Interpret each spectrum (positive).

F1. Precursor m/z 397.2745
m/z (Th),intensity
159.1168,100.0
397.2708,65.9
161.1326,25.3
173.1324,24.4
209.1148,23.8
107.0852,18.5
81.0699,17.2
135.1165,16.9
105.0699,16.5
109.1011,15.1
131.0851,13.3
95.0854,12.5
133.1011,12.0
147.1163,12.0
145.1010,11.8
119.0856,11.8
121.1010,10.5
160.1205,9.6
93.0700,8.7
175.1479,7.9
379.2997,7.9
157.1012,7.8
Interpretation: Small ions: 173.1324 C13H17+, 161.1326 C12H17+, 159.1168 C12H15+, 157.1012 C12H13+, 147.1163 C11H15+, 145.1010 C11H13+, 135.1165 C10H15+, 133.1011 C10H13+, 131.0851 C10H11+, 121.1010 C9H13+, 119.0856 C9H11+, 109.1011 C8H13+, 107.0852 C8H11+, 105.0699 C8H9+, 95.0854 C7H11+, 93.0700 C7H9+, 81.0699 C6H9+. Formula candidates: C26H37O3+ (87% of fragment height). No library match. tR 4.8 min.

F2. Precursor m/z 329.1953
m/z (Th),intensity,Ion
95.0855,100.0,C7H11+
97.1011,55.9,C7H13+
125.0961,53.8,C8H13O+
312.1943,53.6,C17H28O5+•
189.1120,49.8,C9H17O4+
107.0860,26.4,C8H11+
298.1311,24.5,
268.1214,24.3,
81.0702,23.0,C6H9+
67.0548,20.9,C5H7+
123.0808,20.0,C8H11O+
83.0860,19.9,C6H11+
109.1018,19.6,C8H13+
55.0549,18.2,C4H7+
93.0702,18.0,C7H9+
121.1018,17.6,C9H13+
141.0914,16.3,C8H13O2+
131.0861,15.8,C10H11+
159.1167,12.0,C12H15+
147.1170,8.5,C11H15+
69.0704,8.5,C5H9+
79.0546,7.7,C6H7+
Interpretation: Likely formula C17H28O6 ([M+H]+, ion C17H29O6+). tR 4.8 min.

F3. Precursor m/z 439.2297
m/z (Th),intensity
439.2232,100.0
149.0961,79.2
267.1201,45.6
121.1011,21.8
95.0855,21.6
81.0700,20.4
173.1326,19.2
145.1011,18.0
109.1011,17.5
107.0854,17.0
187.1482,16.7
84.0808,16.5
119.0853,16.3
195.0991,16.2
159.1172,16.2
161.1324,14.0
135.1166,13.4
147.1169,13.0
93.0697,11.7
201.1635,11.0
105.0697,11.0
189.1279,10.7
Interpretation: Small ions: 173.1326 C13H17+, 161.1324 C12H17+, 159.1172 C12H15+, 149.0961 C10H13O+, 147.1169 C11H15+, 145.1011 C11H13+, 135.1166 C10H15+, 121.1011 C9H13+, 119.0853 C9H11+, 109.1011 C8H13+, 107.0854 C8H11+, 105.0697 C8H9+, 95.0855 C7H11+, 93.0697 C7H9+, 84.0808 C5H10N+, 81.0700 C6H9+. No confident formula. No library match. tR 4.9 min.

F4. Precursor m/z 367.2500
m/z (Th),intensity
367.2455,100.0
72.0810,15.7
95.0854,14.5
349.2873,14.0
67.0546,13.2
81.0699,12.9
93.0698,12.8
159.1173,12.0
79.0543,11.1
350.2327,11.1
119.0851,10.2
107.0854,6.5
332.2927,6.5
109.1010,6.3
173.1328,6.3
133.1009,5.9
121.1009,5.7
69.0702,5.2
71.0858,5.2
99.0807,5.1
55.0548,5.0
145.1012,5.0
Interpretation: Small ions: 173.1328 C13H17+, 159.1173 C12H15+, 145.1012 C11H13+, 133.1009 C10H13+, 121.1009 C9H13+, 119.0851 C9H11+, 109.1010 C8H13+, 107.0854 C8H11+, 99.0807 C6H11O+, 95.0854 C7H11+, 93.0698 C7H9+, 81.0699 C6H9+, 79.0543 C6H7+, 72.0810 C4H10N+, 71.0858 C5H11+, 69.0702 C5H9+, 67.0546 C5H7+, 55.0548 C4H7+. No confident formula. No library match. tR 4.9 min.

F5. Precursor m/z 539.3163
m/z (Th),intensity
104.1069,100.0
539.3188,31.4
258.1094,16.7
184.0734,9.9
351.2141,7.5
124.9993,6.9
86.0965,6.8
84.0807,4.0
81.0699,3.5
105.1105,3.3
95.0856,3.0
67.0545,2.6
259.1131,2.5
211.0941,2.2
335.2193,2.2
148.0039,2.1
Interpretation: Small ions: 104.1069 C5H14NO+, 86.0965 C5H12N+. No confident formula. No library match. tR 4.9 min.

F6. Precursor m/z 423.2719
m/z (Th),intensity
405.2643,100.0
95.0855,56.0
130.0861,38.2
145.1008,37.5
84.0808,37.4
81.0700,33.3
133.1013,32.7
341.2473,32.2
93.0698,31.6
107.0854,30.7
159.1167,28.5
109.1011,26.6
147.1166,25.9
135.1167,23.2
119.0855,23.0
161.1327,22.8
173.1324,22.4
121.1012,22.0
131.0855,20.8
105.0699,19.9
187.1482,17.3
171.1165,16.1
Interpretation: Small ions: 173.1324 C13H17+, 171.1165 C13H15+, 161.1327 C12H17+, 159.1167 C12H15+, 147.1166 C11H15+, 145.1008 C11H13+, 135.1167 C10H15+, 133.1013 C10H13+, 131.0855 C10H11+, 130.0861 C6H12NO2+, 121.1012 C9H13+, 119.0855 C9H11+, 109.1011 C8H13+, 107.0854 C8H11+, 105.0699 C8H9+, 95.0855 C7H11+, 93.0698 C7H9+, 84.0808 C5H10N+, 81.0700 C6H9+. No confident formula. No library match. tR 4.9 min.

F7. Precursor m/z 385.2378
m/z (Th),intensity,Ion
385.2379,100.0,C24H33O4+ (precursor)
350.3055,49.0,
367.3331,46.8,
367.2274,28.2,C24H31O3+
72.0810,28.0,
95.0855,16.5,C7H11+
109.1010,11.5,C8H13+
81.0700,11.0,C6H9+
173.0963,10.5,C12H13O+
121.1010,9.7,C9H13+
323.1996,9.4,C22H27O2+
67.0545,9.3,C5H7+
107.0854,8.9,C8H11+
216.1145,7.6,C14H16O2+•
93.0700,7.3,C7H9+
149.0962,7.0,C10H13O+
135.1167,7.0,C10H15+
147.1167,5.6,C11H15+
266.1664,5.5,C19H22O+•
131.0854,5.2,C10H11+
97.0645,4.9,C6H9O+
195.1172,4.9,C15H15+
Interpretation: Ion formula C24H33O4+; adduct and structure open. Class: Steroids and steroid derivatives. A better scan would help confirm this. tR 4.9 min.
Ranked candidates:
  29% Dehydrocholic acid, CC(CCC(=O)O)C1CCC2C3C(=O)CC4CC(=O)CCC4(C)C3CC(=O)C12C as [M+H-H2O]+
  4% CC(CCC(=O)O)C1CCC2C3C=CC4=CC(=O)C5OC5C4(C)C3CCC12C as [M+H]+
  67% not listed

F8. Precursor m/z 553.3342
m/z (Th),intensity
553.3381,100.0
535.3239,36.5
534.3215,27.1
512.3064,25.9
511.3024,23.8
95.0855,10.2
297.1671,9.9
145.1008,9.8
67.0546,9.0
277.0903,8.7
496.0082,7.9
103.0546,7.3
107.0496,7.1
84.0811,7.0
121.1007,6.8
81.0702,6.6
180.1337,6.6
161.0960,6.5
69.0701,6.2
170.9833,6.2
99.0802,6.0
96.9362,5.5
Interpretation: Precursor loses H2O to 535.3239. Small ions: 145.1008 C11H13+, 121.1007 C9H13+, 107.0496 C7H7O+, 103.0546 C8H7+, 99.0802 C6H11O+, 95.0855 C7H11+, 84.0811 C5H10N+, 81.0702 C6H9+, 69.0701 C5H9+, 67.0546 C5H7+. No confident formula. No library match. tR 4.9 min.

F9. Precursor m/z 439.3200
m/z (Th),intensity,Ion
144.1018,100.0,
95.0855,66.4,C7H11+
187.1480,56.8,C14H19+
173.1325,56.5,C13H17+
119.0853,52.0,C9H11+
145.1008,51.6,C11H13+
109.1011,50.0,C8H13+
159.1168,49.6,C12H15+
107.0855,49.0,C8H11+
439.3200,45.8,C29H43O3+ (precursor)
121.1011,41.9,C9H13+
149.0962,40.6,C10H13O+
133.1008,40.0,C10H13+
81.0699,39.4,C6H9+
161.1326,36.6,C12H17+
175.1483,36.0,C13H19+
147.1166,34.2,C11H15+
201.1632,32.5,C15H21+
93.0698,32.3,C7H9+
199.1479,32.0,C15H19+
189.1633,31.0,C14H21+
149.1328,29.2,C11H17+
Interpretation: Ion formula C29H43O3+; adduct and structure open. tR 4.9 min.

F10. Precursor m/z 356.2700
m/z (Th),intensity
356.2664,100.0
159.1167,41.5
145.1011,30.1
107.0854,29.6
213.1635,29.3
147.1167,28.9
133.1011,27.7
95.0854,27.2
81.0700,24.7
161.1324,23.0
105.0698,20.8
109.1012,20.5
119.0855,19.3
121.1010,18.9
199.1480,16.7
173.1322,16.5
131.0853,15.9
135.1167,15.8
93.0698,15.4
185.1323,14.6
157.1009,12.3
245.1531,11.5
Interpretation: Formula candidates: C22H34N3O+ (100% of fragment height). The first would be C22H33N3O as [M+H]+. If C22H34N3O+: fragments: 213.1635 C16H21+, 199.1480 C15H19+, 185.1323 C14H17+, 173.1322 C13H17+, 161.1324 C12H17+, 159.1167 C12H15+, 157.1009 C12H13+, 147.1167 C11H15+, 145.1011 C11H13+, 135.1167 C10H15+, 133.1011 C10H13+, 131.0853 C10H11+, 121.1010 C9H13+, 119.0855 C9H11+, 109.1012 C8H13+, 107.0854 C8H11+, 105.0698 C8H9+, 95.0854 C7H11+, 93.0698 C7H9+, 81.0700 C6H9+. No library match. tR 4.9 min.

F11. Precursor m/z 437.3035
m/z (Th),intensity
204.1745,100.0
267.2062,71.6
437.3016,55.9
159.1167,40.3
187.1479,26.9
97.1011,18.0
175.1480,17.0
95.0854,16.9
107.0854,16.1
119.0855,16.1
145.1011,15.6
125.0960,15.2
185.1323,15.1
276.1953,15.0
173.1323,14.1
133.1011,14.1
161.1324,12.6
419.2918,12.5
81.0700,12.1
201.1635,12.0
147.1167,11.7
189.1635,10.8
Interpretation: Small ions: 173.1323 C13H17+, 161.1324 C12H17+, 159.1167 C12H15+, 147.1167 C11H15+, 145.1011 C11H13+, 133.1011 C10H13+, 125.0960 C8H13O+, 119.0855 C9H11+, 107.0854 C8H11+, 97.1011 C7H13+, 95.0854 C7H11+, 81.0700 C6H9+. No confident formula. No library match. tR 4.9 min.

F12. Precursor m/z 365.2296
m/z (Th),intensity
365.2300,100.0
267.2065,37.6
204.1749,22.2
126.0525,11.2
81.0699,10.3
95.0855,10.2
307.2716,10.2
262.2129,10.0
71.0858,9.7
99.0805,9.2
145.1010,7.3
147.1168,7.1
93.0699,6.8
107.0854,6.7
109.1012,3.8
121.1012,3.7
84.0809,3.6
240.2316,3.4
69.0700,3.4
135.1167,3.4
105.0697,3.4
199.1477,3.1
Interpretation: Ion formula C19H34NaO5+; adduct and structure open. This ion alone may not settle the call. tR 4.9 min.

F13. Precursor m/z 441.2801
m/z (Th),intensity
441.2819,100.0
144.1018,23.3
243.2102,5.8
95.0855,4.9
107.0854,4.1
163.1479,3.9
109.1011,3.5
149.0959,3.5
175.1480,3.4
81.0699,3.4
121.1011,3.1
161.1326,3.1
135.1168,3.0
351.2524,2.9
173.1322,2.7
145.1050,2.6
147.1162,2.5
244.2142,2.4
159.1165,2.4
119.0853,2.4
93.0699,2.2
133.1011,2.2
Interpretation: A weak lead: LPC 12:0, C20H42NO7P, [M+H]+. The selected precursor is its M+1 isotope peak. tR 5.0 min.

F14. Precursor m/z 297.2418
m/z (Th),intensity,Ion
95.0855,100.0,C7H11+
81.0700,99.2,C6H9+
109.1011,57.5,C8H13+
67.0545,55.5,C5H7+
279.2315,39.2,C18H31O2+
121.1010,34.8,C9H13+
69.0702,33.7,C5H9+
280.2630,31.5,
123.1166,31.1,C9H15+
107.0855,28.8,C8H11+
97.1012,26.0,C7H13+
93.0698,24.0,C7H9+
83.0854,23.6,C6H11+
55.0546,22.7,C4H7+
256.1385,21.8,
119.0854,21.4,C9H11+
135.1168,21.4,C10H15+
85.0650,18.5,C5H9O+
133.1012,18.2,C10H13+
147.1169,18.0,C11H15+
247.1344,16.3,
79.0545,16.1,C6H7+
Interpretation: A weak lead: FA 18:1;O2, C18H34O4, [M+H-H2O]+. tR 5.0 min.

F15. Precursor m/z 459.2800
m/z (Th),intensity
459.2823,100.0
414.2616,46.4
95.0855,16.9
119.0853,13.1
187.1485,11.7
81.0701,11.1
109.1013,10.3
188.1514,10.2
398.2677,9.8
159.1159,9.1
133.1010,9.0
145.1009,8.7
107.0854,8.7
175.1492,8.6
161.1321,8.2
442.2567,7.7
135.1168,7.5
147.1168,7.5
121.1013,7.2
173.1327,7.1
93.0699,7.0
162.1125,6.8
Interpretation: Small ions: 173.1327 C13H17+, 162.1125 C7H16NO3+, 161.1321 C12H17+, 147.1168 C11H15+, 145.1009 C11H13+, 135.1168 C10H15+, 133.1010 C10H13+, 121.1013 C9H13+, 119.0853 C9H11+, 109.1013 C8H13+, 107.0854 C8H11+, 95.0855 C7H11+, 93.0699 C7H9+, 81.0701 C6H9+. No confident formula. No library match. tR 5.0 min.

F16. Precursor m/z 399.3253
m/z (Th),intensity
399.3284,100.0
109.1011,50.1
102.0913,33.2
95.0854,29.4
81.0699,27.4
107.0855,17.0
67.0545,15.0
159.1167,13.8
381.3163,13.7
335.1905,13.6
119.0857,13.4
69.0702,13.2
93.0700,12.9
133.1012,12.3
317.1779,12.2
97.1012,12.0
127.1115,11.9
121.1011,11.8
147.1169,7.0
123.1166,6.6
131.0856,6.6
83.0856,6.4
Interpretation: Precursor loses H2O to 381.3163. Small ions: 159.1167 C12H15+, 147.1169 C11H15+, 133.1012 C10H13+, 131.0856 C10H11+, 127.1115 C8H15O+, 123.1166 C9H15+, 121.1011 C9H13+, 119.0857 C9H11+, 109.1011 C8H13+, 107.0855 C8H11+, 102.0913 C5H12NO+, 97.1012 C7H13+, 95.0854 C7H11+, 93.0700 C7H9+, 83.0856 C6H11+, 81.0699 C6H9+, 69.0702 C5H9+, 67.0545 C5H7+. No confident formula. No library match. tR 5.0 min.

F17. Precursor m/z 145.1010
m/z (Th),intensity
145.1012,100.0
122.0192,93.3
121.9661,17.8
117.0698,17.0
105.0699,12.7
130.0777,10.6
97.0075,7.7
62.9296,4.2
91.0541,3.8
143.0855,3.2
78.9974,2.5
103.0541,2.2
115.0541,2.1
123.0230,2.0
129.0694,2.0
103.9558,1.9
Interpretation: Ion formula C11H13+; adduct and structure open. tR 5.0 min.

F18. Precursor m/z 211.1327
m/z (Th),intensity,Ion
147.1167,100.0,C11H15+
81.0700,52.6,C6H9+
105.0698,42.2,C8H9+
119.0856,37.7,C9H11+
91.0542,31.7,C7H7+
157.1012,31.6,C12H13+
123.1167,28.4,C9H15+
121.1011,21.7,C9H13+
175.1114,19.5,C12H15O+
165.1273,19.3,C11H17O+
67.0546,18.2,C5H7+
97.0648,14.0,C6H9O+
133.1011,13.4,C10H13+
69.0702,11.7,C5H9+
93.0699,11.6,C7H9+
109.0649,11.3,C7H9O+
107.0855,10.5,C8H11+
95.0855,10.0,C7H11+
79.0544,9.9,C6H7+
83.0857,9.5,C6H11+
129.0696,8.6,C10H9+
55.0184,8.1,C3H3O+
Interpretation: A weak lead: FA 12:2;O2, C12H20O4, [M+H-H2O]+. tR 5.0 min.

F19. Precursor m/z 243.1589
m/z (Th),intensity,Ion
197.1319,100.0,
147.1166,96.8,C11H15+
159.1169,96.4,C12H15+
95.0856,69.4,C7H11+
145.1010,65.6,C11H13+
131.0856,63.9,C10H11+
173.1324,63.2,
187.1483,36.5,
229.1440,35.7,C12H21O4+
69.0701,30.8,C5H9+
105.0696,30.6,C8H9+
119.0854,30.5,C9H11+
81.0701,29.7,C6H9+
109.1011,29.7,C8H13+
173.0958,28.7,C12H13O+
223.1173,25.1,
225.1639,24.7,
161.1321,24.4,C12H17+
133.1009,23.0,C10H13+
123.1168,20.7,C9H15+
135.1163,20.3,C10H15+
201.1275,20.2,
Interpretation: Ion formula C13H23O4+; adduct and structure open. tR 5.0 min.

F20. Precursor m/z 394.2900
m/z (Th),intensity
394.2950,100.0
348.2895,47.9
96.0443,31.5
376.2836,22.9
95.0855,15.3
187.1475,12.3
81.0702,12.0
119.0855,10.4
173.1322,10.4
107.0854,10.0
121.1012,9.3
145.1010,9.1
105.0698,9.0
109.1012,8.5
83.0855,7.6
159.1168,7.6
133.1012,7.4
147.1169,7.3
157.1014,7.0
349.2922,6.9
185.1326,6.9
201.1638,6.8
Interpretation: Small ions: 173.1322 C13H17+, 159.1168 C12H15+, 157.1014 C12H13+, 147.1169 C11H15+, 145.1010 C11H13+, 133.1012 C10H13+, 121.1012 C9H13+, 119.0855 C9H11+, 109.1012 C8H13+, 107.0854 C8H11+, 105.0698 C8H9+, 96.0443 C5H6NO+, 95.0855 C7H11+, 83.0855 C6H11+, 81.0702 C6H9+. No confident formula. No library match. tR 5.0 min.

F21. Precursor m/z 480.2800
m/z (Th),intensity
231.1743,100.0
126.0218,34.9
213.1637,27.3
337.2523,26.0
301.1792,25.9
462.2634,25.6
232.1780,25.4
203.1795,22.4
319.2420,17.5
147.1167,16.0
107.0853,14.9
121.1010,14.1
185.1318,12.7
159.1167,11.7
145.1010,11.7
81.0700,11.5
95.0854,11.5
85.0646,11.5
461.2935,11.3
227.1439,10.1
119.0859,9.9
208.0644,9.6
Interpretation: Small ions: 159.1167 C12H15+, 147.1167 C11H15+, 145.1010 C11H13+, 121.1010 C9H13+, 119.0859 C9H11+, 107.0853 C8H11+, 95.0854 C7H11+, 85.0646 C5H9O+, 81.0700 C6H9+. No confident formula. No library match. tR 5.0 min.

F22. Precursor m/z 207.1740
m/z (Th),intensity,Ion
162.0549,100.0,
84.9598,75.8,
147.1167,67.5,C11H15+
207.1743,61.5,C14H23O+ (precursor)
161.1323,56.4,C12H17+
133.1012,46.4,C10H13+
119.0853,44.6,C9H11+
189.1636,38.0,C14H21+
95.0855,35.0,C7H11+
105.0699,29.4,C8H9+
107.0853,24.5,C8H11+
143.9973,22.0,
93.0703,19.0,C7H9+
149.1330,18.1,C11H17+
81.0701,17.9,C6H9+
109.1014,17.6,C8H13+
119.0495,17.0,
91.0545,16.9,C7H7+
121.1016,16.6,C9H13+
125.9864,14.8,
147.0443,14.6,
189.1278,14.3,
Interpretation: Ion formula C14H23O+; adduct and structure open. tR 5.1 min.

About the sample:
Species: Mus musculus
Acquired on: Q Exactive
Preparation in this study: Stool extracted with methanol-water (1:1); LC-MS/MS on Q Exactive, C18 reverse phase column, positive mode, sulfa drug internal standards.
Material: stool
Strain: C57BL/6N
Treatment: MV
Latitude and longitude as deposited: 42.06 N, 87.67 W
Method: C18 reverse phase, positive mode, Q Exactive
Extract: methanol-water (1:1)
Time: pre sleep deprivation
Sleep: sleep deprivation
Study: ONR Primary - Stool
